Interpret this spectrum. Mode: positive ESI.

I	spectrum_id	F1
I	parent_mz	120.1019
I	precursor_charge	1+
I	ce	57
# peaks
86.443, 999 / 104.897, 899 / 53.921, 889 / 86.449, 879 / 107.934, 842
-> Best ion formula, uncertain: C5H14NO2+. Some main peaks are unassigned, so the spectrum may be mixed. It comes off at 0.3 min.

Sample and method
Mass spectrometer: Thermo Q Exactive HF hybrid Orbitrap
Study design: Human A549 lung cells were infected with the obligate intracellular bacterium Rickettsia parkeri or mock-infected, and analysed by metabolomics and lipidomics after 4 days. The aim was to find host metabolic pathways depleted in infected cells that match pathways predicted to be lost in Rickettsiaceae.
Run type: blank
Title: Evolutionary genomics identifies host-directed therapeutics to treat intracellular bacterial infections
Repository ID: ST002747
